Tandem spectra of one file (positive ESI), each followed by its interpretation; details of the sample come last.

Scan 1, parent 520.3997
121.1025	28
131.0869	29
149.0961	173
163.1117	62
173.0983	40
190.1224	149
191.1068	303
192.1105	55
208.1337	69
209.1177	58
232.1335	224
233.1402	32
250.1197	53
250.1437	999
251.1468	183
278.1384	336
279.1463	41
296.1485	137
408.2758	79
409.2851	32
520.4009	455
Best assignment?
Candidate ion formulas, none certain: C31H54NO5+ (score 0.77, explains 80%). Assuming C31H54NO5+: assigned ions: 408.2758 C23H38NO5+, 296.1485 C15H22NO5+, 278.1384 C15H20NO4+, 250.1437 C14H20NO3+, 232.1335 C14H18NO2+, 209.1177 C12H17O3+, 208.1337 C12H18NO2+, 191.1068 C12H15O2+, 190.1224 C12H16NO+, 163.1117 C11H15O+, 149.0961 C10H13O+. RT 376 s.

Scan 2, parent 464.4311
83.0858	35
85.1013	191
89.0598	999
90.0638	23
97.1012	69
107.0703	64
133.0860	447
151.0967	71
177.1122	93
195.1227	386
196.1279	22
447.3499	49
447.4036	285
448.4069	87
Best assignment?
Tentatively 2-[2-[2-(2-octadecoxyethoxy)ethoxy]ethoxy]ethanol, CCCCCCCCCCCCCCCCCCOCCOCCOCCOCCO or a related isomer (C26H54O5, [M+NH4]+). RT 377 s.
Annotated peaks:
  85.1013: C6H13+
  97.1012: C7H13+
  107.0703: C4H11O3+
  151.0967: C6H15O4+
  195.1227: C8H19O5+
  447.4036: C26H55O5+ loss of NH3
Structure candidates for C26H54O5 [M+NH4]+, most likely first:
  2-[2-[2-(2-octadecoxyethoxy)ethoxy]ethoxy]ethanol, CCCCCCCCCCCCCCCCCCOCCOCCOCCOCCO (0.69)
  something else (0.31)

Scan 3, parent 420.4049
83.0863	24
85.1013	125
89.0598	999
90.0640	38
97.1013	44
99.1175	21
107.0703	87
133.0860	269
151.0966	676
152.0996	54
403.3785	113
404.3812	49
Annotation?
Tentatively 2-[2-(2-octadecoxyethoxy)ethoxy]ethanol, CCCCCCCCCCCCCCCCCCOCCOCCOCCO or a related isomer (C24H50O4, [M+NH4]+). Class: Organooxygen compounds. RT 377 s.
Annotated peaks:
  85.1013: C6H13+
  97.1013: C7H13+
  107.0703: C4H11O3+
  151.0966: C6H15O4+
  403.3785: C24H51O4+ loss of NH3
Structure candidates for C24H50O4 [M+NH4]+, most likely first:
  2-[2-(2-octadecoxyethoxy)ethoxy]ethanol, CCCCCCCCCCCCCCCCCCOCCOCCOCCO (0.66)
  CC(C)CCCCCCCCCCCCCCCOCCOCCOCCO (in silico) (0.03)
  something else (0.31)

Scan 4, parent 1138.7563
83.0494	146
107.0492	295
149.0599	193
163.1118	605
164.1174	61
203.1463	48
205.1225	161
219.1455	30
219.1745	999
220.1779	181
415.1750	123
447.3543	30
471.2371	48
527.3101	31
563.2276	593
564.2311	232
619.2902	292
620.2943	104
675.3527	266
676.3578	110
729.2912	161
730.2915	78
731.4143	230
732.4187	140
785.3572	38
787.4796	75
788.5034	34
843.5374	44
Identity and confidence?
Ion formula probably C69H104NO12+. RT 378 s.
Annotated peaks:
  83.0494: C5H7O+
  107.0492: C7H7O+
  149.0599: C9H9O2+
  163.1118: C11H15O+
  205.1225: C13H17O2+
  219.1745: C15H23O+
  415.1750: C23H27O7+
  471.2371: C27H35O7+
  675.3527: C40H51O9+
  729.2912: C41H45O12+
  731.4143: C44H59O9+
  787.4796: C48H67O9+
  843.5374: C52H75O9+
Structure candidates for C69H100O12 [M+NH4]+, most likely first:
  CC(C)(C)c1cc(CCC(=O)OC(OC(=O)CCc2cc(C(C)(C)C)c(O)c(C(C)(C)C)c2)(OC(=O)CCc2cc(C(C)(C)C)c(O)c(C(C)(C)C)c2)OC(=O)CCc2cc(C(C)(C)C)c(O)c(C(C)(C)C)c2)cc(C(C)(C)C)c1O (0.11)
  CC(C)(C)c1cc(CCC(=O)OCC(COC(=O)CCc2cc(C(C)(C)C)c(O)c(C(C)(C)C)c2)(COC(=O)CCc2cc(C(C)(C)C)c(O)c(C(C)(C)C)c2)COC(=O)CCc2cc(C(C)(C)C)c(O)c(C(C)(C)C)c2)ccc1O (0.09)
  something else (0.80)

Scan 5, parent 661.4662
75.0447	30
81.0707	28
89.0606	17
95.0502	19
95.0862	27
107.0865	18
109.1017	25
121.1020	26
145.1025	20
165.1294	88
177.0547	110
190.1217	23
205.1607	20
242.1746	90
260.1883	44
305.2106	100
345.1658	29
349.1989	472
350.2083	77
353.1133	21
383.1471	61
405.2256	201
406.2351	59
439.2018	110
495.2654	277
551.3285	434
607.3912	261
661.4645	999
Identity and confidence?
Ion formula probably C37H66NaO8+. RT 378 s.

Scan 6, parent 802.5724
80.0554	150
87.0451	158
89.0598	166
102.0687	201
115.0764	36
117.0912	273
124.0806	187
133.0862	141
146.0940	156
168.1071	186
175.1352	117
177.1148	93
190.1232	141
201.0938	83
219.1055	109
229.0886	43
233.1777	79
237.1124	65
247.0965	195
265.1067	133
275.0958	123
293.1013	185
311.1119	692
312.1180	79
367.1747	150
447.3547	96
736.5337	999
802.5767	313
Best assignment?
By mass alone: 133.0862 C6H13O3+, 117.0912 C6H13O2+, 89.0598 C4H9O2+. Often a marker: 89.0598 (polyethylene glycol unit); isomers are possible. RT 379 s.

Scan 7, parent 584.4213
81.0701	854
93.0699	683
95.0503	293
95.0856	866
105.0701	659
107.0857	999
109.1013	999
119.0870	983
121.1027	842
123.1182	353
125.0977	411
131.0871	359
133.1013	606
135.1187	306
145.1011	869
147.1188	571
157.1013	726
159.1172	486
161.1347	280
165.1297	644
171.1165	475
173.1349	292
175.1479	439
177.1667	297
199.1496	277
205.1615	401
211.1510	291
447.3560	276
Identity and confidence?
By mass alone: 171.1165 C13H15+, 159.1172 C12H15+, 157.1013 C12H13+, 145.1011 C11H13+, 133.1013 C10H13+, 109.1013 C8H13+, 107.0857 C8H11+, 105.0701 C8H9+, 95.0856 C7H11+, 93.0699 C7H9+, 81.0701 C6H9+. RT 379 s.

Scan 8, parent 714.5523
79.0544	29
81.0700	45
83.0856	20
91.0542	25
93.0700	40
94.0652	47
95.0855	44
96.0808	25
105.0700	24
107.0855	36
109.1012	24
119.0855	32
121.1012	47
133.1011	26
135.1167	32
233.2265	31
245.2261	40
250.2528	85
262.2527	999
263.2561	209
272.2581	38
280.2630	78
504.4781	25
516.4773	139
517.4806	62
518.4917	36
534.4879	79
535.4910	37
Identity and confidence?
A weak lead: HexCer 34:2;O3, C40H75NO9, [M+H]+. RT 380 s.
Annotated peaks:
  81.0700: C6H9+
  94.0652: C6H8N+
  95.0855: C7H11+
  121.1012: C9H13+
  250.2528: C17H32N+
  262.2527: C18H32N+
  280.2630: C18H34NO+
  516.4773: C34H62NO2+
  534.4879: C34H64NO3+

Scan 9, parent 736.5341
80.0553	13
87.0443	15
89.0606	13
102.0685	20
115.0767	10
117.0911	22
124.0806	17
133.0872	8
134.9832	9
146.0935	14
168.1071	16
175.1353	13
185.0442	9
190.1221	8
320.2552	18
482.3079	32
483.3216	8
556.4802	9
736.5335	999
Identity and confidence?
A weak lead: HexCer 34:2;O3, C40H75NO9, [M+Na]+. RT 380 s.
Annotated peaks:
  87.0443: C4H7O2+
  117.0911: C6H13O2+
  146.0935: C8H13NNa+
  175.1353: C12H17N+•
  185.0442: C8H9O5+
  190.1221: C12H16NO+
  320.2552: C18H35NNaO2+
  482.3079: C24H45NNaO7+
  736.5335: C40H75NNaO9+ (precursor)

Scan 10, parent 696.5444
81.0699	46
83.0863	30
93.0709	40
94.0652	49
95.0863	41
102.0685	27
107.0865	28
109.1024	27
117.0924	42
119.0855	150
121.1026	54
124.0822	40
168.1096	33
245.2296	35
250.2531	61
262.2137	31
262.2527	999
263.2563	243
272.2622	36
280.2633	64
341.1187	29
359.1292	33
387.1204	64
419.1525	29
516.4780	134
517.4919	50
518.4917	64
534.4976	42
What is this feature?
A weak lead: HexCer 34:3;O2, C40H73NO8, [M+H]+. RT 380 s.
Annotated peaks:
  81.0699: C6H9+
  94.0652: C6H8N+
  95.0863: C7H11+
  119.0855: C9H11+
  250.2531: C17H32N+
  262.2527: C18H32N+
  280.2633: C18H34NO+
  516.4780: C34H62NO2+
  518.4917: C34H64NO2+

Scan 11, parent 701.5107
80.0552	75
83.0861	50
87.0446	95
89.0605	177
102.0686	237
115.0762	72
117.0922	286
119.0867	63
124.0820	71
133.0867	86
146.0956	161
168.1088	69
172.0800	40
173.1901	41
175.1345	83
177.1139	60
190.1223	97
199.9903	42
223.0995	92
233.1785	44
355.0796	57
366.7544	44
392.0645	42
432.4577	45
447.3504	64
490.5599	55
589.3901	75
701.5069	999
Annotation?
By mass alone: 173.1901 C11H25O+, 87.0446 C4H7O2+, 83.0861 C6H11+. RT 381 s.

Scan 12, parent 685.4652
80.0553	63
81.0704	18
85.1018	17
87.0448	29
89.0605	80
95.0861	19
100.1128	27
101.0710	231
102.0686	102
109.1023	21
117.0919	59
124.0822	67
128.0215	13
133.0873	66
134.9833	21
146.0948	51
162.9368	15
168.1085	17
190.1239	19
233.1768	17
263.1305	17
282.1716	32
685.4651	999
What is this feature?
Ion formula C39H66NaO8+; adduct and structure open. This ion alone may not settle the call. RT 382 s.

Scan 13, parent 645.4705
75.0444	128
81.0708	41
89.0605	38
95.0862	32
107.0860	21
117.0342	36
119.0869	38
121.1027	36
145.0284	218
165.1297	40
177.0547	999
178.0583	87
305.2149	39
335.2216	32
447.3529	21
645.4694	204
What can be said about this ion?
Ion formula probably C39H65O7+. This scan alone may not settle the call. RT 382 s.
Annotated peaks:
  75.0444: C3H7O2+
  81.0708: C6H9+
  145.0284: C9H5O2+
  177.0547: C10H9O3+
  645.4694: C39H65O7+ (precursor)

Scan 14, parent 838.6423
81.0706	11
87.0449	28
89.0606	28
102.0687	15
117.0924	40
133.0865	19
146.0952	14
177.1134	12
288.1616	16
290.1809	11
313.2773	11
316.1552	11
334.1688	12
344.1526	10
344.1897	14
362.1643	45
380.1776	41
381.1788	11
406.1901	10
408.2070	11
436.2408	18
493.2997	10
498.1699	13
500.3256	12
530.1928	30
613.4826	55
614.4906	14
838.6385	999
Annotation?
By mass alone: 133.0865 C6H13O3+, 81.0706 C6H9+. Often a marker: 133.0865 (polyethylene glycol unit); isomers are possible. RT 382 s.

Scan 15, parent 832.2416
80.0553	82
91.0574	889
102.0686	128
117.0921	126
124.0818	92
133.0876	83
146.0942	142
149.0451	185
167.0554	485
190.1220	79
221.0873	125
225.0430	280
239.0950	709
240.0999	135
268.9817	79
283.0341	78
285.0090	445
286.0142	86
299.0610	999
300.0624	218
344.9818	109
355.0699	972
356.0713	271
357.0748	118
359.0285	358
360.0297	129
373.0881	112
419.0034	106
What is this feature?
Likely siloxane background ion. RT 382 s.

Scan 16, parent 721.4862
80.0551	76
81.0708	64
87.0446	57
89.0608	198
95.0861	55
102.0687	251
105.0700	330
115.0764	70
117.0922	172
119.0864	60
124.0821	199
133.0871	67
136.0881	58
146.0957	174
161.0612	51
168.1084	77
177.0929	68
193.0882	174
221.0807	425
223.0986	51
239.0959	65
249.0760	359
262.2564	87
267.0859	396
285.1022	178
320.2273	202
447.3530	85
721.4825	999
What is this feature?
Ion formula probably C39H70NaO10+. The call may need more than this one scan. RT 383 s.

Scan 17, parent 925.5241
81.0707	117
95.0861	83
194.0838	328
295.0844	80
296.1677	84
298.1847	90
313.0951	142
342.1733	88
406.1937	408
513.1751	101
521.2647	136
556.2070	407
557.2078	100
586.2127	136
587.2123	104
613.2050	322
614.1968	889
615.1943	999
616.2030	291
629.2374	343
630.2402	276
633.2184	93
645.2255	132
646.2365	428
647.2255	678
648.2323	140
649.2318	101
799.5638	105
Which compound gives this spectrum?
By mass alone: 95.0861 C7H11+. RT 383 s.

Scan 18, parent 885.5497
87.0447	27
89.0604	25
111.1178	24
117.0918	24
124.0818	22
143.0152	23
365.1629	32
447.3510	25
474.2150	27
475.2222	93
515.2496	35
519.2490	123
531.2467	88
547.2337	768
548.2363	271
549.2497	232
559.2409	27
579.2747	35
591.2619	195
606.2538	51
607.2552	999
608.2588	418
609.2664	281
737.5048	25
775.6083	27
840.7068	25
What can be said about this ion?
C55H73N4O6+; most likely C55H72N4O6 as [M+H]+. No structure assigned. Class: Tetrapyrroles and derivatives. RT 384 s.
Annotated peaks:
  475.2222: C28H31N2O5+
  519.2490: C30H35N2O6+
  547.2337: C33H31N4O4+
  549.2497: C33H33N4O4+
  607.2552: C35H35N4O6+
Structure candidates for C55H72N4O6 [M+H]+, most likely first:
  C=CC1=C(C)C2=NC1=CC1=NC(=C(CC)C1=CO)C=c1[nH]c3c(c1C)C(=O)C(C(=O)OC)C=3C1=NC(=C2)C(C)C1CCC(=O)OCC=C(C)CCCC(C)CCCC(C)CCCC(C)C (0.30)
  C=CC1=C(C)C2=NC1=CC1=NC(=CC3=NC4=C(C5=NC(=C2)C(C)C5CCC(=O)OCC=C(C)CCCC(C)CCCC(C)CCCC(C)C)C(O)(C(=O)OC)C(=O)C4=C3C)C(CC)=C1C (0.07)
  C=CC1=C2C=C3N=C(C=c4[nH]c5c(c4C)C(=O)C(C(=O)OC)C=5C4=NC(=CC(=N2)C1=CO)C(C)C4CCC(=O)OCC=C(C)CCCC(C)CCCC(C)CCCC(C)C)C(CC)=C3C (0.04)
  something else (0.59)

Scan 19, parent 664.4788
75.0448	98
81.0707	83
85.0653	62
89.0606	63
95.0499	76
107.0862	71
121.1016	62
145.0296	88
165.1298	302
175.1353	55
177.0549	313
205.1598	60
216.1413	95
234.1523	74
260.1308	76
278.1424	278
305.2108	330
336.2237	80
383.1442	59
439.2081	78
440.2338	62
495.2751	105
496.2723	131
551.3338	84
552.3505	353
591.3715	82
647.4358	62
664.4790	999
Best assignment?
Ion formula probably C38H66NO8+. RT 384 s.

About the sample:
Sample origin: Zea mays with Bacillus subtilis
Acquired on: Q-Exactive
Preparation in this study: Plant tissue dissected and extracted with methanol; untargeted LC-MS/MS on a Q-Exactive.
Treatment: Bacillus subtilis inoculation
Material: corn plant tissue
Extract: methanol
Dataset: Corn-Bacillus Interaction V
